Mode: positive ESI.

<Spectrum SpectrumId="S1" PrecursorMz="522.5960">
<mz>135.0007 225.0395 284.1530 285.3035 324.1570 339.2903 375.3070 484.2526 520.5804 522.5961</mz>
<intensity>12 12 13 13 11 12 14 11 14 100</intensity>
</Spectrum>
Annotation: Best ion formula, uncertain: C36H76N+. Some main peaks are unassigned, so the spectrum may be mixed. Eluted at 9.2 min.

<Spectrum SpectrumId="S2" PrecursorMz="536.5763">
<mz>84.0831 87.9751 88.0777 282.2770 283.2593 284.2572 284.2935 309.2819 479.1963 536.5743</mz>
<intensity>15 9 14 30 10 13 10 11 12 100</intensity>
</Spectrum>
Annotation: Best ion formula, uncertain: C36H74NO+. This scan alone may not settle the call. Eluted at 9.6 min.

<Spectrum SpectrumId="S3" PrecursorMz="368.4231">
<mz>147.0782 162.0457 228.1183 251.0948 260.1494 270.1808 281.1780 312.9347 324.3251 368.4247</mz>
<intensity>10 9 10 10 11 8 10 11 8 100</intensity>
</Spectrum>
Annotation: Best ion formula, uncertain: C25H54N+. This scan alone may not settle the call. Eluted at 9.9 min.

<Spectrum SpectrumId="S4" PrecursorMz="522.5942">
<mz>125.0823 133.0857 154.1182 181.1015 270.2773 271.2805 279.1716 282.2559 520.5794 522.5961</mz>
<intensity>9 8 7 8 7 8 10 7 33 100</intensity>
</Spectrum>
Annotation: Best ion formula, uncertain: C36H76N+. This scan alone may not settle the call. Eluted at 10.0 min.

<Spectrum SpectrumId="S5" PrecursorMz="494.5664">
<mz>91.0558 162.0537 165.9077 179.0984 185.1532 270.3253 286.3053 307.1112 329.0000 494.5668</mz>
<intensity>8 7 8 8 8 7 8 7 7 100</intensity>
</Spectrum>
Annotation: Best ion formula, uncertain: C34H72N+. This scan alone may not settle the call. Eluted at 10.8 min.

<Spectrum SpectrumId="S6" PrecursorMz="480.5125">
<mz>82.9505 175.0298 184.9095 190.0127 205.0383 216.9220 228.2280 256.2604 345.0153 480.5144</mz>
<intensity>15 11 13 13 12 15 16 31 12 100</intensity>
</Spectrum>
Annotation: Best ion formula, uncertain: C32H66NO+. Some main peaks are unassigned, so the spectrum may be mixed. Eluted at 11.6 min.

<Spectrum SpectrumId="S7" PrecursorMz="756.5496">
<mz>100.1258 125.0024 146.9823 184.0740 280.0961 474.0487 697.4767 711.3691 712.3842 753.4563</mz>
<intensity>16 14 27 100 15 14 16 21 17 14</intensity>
<ion>"" "" "" "" "" "" "C39H70O8P+ (loss of C3H9N)" "" "" ""</ion>
</Spectrum>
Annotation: Tentatively the lipid PC 34:3 (C42H78NO8P, [M+H]+). (p = 0.57). Eluted at 11.8 min.

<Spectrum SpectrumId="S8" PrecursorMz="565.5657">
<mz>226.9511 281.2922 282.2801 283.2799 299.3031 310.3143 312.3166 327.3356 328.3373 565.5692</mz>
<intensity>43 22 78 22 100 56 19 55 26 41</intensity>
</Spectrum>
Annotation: Best ion formula, uncertain: C36H73N2O2+. Some main peaks are unassigned, so the spectrum may be mixed. Eluted at 11.9 min.

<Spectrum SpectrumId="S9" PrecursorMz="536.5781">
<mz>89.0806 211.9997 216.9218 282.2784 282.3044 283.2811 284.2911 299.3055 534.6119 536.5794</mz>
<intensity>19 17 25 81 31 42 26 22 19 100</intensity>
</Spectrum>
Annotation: Best ion formula, uncertain: C36H74NO+. This scan alone may not settle the call. Some main peaks are unassigned, so the spectrum may be mixed. Eluted at 12.4 min.

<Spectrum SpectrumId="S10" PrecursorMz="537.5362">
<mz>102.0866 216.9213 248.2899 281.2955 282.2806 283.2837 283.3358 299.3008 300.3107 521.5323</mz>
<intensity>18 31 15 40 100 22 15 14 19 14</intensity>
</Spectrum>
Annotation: Best ion formula, uncertain: C34H69N2O2+. Eluted at 12.4 min.

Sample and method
Species: Homo sapiens
Instrument: maXis
Study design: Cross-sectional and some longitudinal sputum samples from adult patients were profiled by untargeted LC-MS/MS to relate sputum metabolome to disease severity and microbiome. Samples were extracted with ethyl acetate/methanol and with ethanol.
Preparation in this study: Sputum thawed, extracted with ethyl acetate/methanol or ethanol, diluted in methanol with ampicillin standard; UPLC Kinetex C18 column, 0.1% formic acid water/acetonitrile gradient, Bruker maXis impact qTOF.
Method: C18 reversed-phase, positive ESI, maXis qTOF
Material: sputum
Study: Cross Sectional CF Sputum Samples
Repository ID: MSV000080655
